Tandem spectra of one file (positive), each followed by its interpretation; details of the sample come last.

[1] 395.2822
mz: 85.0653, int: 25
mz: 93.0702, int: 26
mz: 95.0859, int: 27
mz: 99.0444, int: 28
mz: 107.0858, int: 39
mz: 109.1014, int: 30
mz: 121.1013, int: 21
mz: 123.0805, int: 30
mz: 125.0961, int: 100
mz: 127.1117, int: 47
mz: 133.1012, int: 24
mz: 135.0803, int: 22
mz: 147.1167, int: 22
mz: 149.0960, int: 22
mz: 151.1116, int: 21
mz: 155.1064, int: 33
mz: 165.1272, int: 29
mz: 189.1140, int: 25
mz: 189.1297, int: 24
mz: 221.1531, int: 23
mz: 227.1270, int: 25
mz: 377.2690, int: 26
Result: By mass alone: 165.1272 C11H17O+, 155.1064 C9H15O2+, 127.1117 C8H15O+, 109.1014 C8H13+, 107.0858 C8H11+, 99.0444 C5H7O2+, 95.0859 C7H11+, 93.0702 C7H9+. Candidate ion formulas, none certain: C20H43O5S+, score 0.18; C22H40N2O2P+, score 0.08. RT 4.1 min.

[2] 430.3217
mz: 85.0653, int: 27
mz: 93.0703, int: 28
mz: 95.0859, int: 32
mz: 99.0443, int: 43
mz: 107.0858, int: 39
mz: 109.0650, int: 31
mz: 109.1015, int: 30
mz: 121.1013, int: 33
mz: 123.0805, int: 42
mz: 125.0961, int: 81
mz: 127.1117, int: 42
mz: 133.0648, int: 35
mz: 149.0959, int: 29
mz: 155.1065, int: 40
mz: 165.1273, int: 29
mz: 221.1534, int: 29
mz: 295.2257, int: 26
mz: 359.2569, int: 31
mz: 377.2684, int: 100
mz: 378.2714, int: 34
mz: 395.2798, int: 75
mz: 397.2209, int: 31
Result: By mass alone: 155.1065 C9H15O2+, 127.1117 C8H15O+, 121.1013 C9H13+, 109.1015 C8H13+, 109.0650 C7H9O+, 107.0858 C8H11+, 99.0443 C5H7O2+, 95.0859 C7H11+. RT 4.1 min.

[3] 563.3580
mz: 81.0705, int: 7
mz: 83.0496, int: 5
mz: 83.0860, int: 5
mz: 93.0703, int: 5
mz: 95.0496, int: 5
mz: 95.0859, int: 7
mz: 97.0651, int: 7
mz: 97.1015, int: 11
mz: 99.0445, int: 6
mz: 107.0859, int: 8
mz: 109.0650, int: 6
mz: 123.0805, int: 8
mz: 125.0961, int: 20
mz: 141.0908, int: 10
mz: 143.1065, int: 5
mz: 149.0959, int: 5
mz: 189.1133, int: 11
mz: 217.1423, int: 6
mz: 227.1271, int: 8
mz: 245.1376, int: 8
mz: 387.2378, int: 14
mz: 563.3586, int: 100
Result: Candidate ion formulas, none certain: C32H51O8+, score 0.83. Assuming C32H51O8+: peaks explained: 387.2378 C20H35O7+, 141.0908 C8H13O2+, 97.1015 C7H13+. RT 4.1 min.

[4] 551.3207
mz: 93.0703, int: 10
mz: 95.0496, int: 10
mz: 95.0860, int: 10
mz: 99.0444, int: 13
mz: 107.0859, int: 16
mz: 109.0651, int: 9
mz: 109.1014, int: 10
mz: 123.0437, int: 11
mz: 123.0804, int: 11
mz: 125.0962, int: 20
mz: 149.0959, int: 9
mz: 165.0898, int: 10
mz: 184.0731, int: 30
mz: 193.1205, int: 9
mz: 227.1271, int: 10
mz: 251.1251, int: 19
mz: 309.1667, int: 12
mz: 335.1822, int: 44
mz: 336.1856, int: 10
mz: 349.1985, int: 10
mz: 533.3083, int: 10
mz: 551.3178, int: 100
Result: By mass alone: 149.0959 C10H13O+, 109.1014 C8H13+, 109.0651 C7H9O+, 107.0859 C8H11+, 99.0444 C5H7O2+, 95.0860 C7H11+, 95.0496 C6H7O+, 93.0703 C7H9+. RT 4.1 min.

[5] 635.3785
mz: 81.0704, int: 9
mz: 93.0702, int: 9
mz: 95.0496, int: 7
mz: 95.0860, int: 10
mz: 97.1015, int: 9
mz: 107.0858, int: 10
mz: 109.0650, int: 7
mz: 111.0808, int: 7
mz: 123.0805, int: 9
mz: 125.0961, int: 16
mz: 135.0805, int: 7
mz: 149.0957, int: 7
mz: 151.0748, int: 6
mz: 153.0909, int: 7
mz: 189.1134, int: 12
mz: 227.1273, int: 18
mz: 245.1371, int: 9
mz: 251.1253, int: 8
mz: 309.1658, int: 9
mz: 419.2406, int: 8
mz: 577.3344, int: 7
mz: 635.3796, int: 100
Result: Best ion formula, uncertain: C35H55O10+. This scan alone may not settle the call. RT 4.1 min.

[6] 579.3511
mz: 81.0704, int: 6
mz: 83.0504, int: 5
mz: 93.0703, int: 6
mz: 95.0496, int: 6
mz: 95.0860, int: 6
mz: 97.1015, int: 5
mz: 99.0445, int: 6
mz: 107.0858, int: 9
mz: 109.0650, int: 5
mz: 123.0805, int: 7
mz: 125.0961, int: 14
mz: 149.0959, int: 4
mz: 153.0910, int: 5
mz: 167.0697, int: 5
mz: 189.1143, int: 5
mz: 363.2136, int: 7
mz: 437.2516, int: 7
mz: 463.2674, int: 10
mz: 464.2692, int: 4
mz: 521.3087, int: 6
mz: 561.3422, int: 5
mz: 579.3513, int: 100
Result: Precursor loses H2O to 561.3422. Best ion formula, uncertain: C32H51O9+. This scan alone may not settle the call. RT 4.1 min.

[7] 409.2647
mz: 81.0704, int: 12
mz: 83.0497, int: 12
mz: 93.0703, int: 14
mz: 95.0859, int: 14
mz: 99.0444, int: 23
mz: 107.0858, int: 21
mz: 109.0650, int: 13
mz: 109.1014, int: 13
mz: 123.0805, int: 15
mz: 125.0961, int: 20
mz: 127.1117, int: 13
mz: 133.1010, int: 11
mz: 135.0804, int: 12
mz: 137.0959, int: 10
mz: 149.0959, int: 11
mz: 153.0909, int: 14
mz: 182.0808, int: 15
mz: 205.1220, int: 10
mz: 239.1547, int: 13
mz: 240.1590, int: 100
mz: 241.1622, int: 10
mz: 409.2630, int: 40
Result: By mass alone: 127.1117 C8H15O+, 109.1014 C8H13+, 109.0650 C7H9O+, 107.0858 C8H11+, 99.0444 C5H7O2+, 95.0859 C7H11+, 93.0703 C7H9+, 81.0704 C6H9+. RT 4.1 min.

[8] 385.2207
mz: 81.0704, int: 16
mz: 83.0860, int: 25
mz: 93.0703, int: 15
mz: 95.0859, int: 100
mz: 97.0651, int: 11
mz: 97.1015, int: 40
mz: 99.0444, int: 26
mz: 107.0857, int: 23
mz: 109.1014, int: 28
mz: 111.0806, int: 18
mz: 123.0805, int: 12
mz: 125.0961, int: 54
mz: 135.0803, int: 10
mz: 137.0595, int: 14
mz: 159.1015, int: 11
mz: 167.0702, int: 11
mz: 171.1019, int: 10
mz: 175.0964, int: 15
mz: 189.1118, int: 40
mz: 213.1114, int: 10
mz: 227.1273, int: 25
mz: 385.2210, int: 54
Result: Best ion formula, uncertain: C20H33O7+. This ion alone may not settle the call. RT 4.1 min.

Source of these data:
Listed for the study as a whole: Homo sapiens, environmental samples
MS platform: Orbitrap (Q-Exactive)
Study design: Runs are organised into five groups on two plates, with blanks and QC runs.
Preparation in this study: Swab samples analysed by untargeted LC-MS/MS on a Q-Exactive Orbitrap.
Material: swab
MassIVE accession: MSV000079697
